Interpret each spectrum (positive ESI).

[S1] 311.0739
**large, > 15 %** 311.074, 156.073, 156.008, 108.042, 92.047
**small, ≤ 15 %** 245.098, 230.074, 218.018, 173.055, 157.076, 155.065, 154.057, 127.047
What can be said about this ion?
Fragments with one fitting formula: 173.055 C6H9N2O4+. Ranked ion formulas (unconfirmed): C10H11N6O6+ 0.41. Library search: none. Observed at 4.4 min.

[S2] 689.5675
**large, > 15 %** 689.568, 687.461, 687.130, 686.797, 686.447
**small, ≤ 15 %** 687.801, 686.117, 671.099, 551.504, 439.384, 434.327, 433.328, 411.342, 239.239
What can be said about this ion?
Ion formula probably C41H78NaO6+. Observed at 12.2 min.

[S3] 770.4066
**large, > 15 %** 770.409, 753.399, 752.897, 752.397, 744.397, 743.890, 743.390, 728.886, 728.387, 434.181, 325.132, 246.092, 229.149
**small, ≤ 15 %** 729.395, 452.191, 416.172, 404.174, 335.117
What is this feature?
Precursor loses H2O to 752.397. No confident formula. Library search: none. Observed at 4.5 min.

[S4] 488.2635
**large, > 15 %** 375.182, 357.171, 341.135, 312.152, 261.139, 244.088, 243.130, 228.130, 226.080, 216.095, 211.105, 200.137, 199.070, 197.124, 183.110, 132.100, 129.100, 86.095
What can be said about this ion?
No confident formula. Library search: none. Observed at 3.2 min.

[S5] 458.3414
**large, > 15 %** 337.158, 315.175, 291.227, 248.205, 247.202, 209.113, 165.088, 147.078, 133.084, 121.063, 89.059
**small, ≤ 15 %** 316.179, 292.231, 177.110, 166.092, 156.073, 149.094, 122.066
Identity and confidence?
No confident formula. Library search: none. Observed at 7.7 min.

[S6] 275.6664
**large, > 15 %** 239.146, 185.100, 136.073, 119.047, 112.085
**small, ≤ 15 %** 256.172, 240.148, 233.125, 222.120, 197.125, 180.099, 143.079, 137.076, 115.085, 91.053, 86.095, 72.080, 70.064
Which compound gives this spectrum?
Fragments with one fitting formula: 72.080 C4H10N+, 70.064 C4H8N+. No confident formula. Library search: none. Observed at 3.2 min.

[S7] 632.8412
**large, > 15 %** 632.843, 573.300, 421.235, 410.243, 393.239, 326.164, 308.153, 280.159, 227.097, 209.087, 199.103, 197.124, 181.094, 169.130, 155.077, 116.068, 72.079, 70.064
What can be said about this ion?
Fragments with one fitting formula: 70.064 C4H8N+. Often a marker: 70.064 (proline immonium); isomers are possible. No confident formula. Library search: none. Observed at 4.2 min.

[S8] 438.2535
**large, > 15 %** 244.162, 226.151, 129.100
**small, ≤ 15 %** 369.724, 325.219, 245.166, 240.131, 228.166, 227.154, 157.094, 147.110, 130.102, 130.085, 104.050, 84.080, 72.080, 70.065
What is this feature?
Fragments with one fitting formula: 84.080 C5H10N+, 72.080 C4H10N+, 70.065 C4H8N+. No confident formula. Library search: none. Observed at 3.2 min.

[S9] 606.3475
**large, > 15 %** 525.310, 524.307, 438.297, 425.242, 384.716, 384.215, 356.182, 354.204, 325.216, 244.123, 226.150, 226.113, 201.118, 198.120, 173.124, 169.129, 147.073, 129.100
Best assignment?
No confident formula. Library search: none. Observed at 3.7 min.

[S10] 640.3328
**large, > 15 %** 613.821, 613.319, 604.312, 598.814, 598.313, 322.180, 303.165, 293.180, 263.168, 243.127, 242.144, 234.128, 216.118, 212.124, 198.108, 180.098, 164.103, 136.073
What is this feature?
Precursor loses HCN to 613.319, 2 H2O to 604.312. No confident formula. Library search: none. Observed at 4.3 min.

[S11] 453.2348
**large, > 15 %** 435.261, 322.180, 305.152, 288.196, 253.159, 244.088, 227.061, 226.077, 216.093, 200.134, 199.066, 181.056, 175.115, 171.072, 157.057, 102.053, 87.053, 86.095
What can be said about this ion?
Ion C21H33N4O7+, likely [M+H]+ of C21H32N4O7; structure open. This scan alone may not settle the call. Confidence 0.77. Observed at 4.0 min.

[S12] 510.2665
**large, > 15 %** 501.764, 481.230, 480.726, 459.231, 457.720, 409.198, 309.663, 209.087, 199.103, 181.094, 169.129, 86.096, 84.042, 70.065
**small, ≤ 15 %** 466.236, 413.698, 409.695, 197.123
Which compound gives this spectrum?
Fragments with one fitting formula: 86.096 C5H12N+, 70.065 C4H8N+. Often a marker: 86.096 (leucine or isoleucine immonium), 70.065 (proline immonium); isomers are possible. No confident formula. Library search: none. Observed at 4.8 min.

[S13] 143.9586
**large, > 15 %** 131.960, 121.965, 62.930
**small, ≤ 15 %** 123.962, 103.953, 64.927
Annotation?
Likely inorganic or metal-containing ion. Confidence 0.80. Observed at 12.5 min.

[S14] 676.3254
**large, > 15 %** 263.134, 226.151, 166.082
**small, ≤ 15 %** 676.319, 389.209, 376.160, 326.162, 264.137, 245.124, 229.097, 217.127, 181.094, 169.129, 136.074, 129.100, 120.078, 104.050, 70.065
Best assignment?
Fragments with one fitting formula: 104.050 C7H6N+, 70.065 C4H8N+. No confident formula. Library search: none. Observed at 4.5 min.

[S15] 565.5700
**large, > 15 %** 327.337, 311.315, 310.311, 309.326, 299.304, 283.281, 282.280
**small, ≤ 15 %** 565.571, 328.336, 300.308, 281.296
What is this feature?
[M+H]+ of C36H72N2O2; a weak lead is N-[2-(hexadecanoylamino)ethyl]octadecanamide, CCCCCCCCCCCCCCCCCC(=O)NCCNC(=O)CCCCCCCCCCCCCCC or something close to it. Class: Fatty Acyls. Confidence 0.55. Observed at 13.1 min.
Possible structures for C36H72N2O2 [M+H]+ (probability): N-[2-(hexadecanoylamino)ethyl]octadecanamide, CCCCCCCCCCCCCCCCCC(=O)NCCNC(=O)CCCCCCCCCCCCCCC, p=55%; none of these, p=45%

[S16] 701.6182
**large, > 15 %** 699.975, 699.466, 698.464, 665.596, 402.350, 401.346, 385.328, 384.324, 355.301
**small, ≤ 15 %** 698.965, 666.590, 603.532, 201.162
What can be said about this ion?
Precursor loses 2 H2O to 665.596. Ion formula probably C44H81N2O4+. This scan alone may not settle the call. Observed at 9.6 min.

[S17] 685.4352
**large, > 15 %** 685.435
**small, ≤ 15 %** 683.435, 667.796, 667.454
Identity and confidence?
Composition C42H63NaO4P+; not identified further. Another ion of the same compound would help confirm this. Observed at 11.8 min.

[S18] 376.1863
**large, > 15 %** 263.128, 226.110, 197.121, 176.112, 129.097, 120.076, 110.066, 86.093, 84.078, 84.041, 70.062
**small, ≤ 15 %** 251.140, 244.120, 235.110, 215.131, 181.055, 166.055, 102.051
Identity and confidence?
Ion formula probably C19H26N3O5+. Another ion of the same compound would help confirm this. Much of the strong signal is not assigned to this ion. Observed at 3.7 min.

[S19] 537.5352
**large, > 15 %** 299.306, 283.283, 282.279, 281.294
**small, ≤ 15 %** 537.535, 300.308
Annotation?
[M+H]+ of C34H68N2O2; a weak lead is N-[2-(hexadecanoylamino)ethyl]hexadecanamide, CCCCCCCCCCCCCCCC(=O)NCCNC(=O)CCCCCCCCCCCCCCC or something close to it. Class: Fatty Acyls. Confidence 0.68. Observed at 12.0 min.
Possible structures for C34H68N2O2 [M+H]+ (probability): N-[2-(hexadecanoylamino)ethyl]hexadecanamide, CCCCCCCCCCCCCCCC(=O)NCCNC(=O)CCCCCCCCCCCCCCC, p=68%; none of these, p=32%

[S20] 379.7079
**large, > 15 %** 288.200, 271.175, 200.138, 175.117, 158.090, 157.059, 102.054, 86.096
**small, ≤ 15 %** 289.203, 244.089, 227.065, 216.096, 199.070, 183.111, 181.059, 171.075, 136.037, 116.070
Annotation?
Fragments with one fitting formula: 102.054 C4H8NO2+, 86.096 C5H12N+. Often a marker: 86.096 (leucine or isoleucine immonium); isomers are possible. No confident formula. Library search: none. Observed at 3.0 min.

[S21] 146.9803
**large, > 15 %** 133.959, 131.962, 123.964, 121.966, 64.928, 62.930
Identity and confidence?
Likely inorganic or metal-containing ion. Confidence 0.80. Observed at 13.1 min.

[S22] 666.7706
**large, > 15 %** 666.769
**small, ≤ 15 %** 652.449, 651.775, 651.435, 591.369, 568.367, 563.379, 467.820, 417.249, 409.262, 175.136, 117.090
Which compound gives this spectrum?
Likely inorganic or metal-containing ion. This scan alone may not settle the call. Confidence 0.74. Observed at 11.7 min.

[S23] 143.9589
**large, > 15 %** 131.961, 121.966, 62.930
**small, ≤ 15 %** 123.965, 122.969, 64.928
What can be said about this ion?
Likely inorganic or metal-containing ion. Confidence 0.80. Observed at 12.0 min.

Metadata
Source given for the study: food metagenome
Instrument: maXis
Material: food and beverage
Extract: ethanol
Method: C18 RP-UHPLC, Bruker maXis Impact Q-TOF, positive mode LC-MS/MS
Study: Global Foodomics dataset 3500
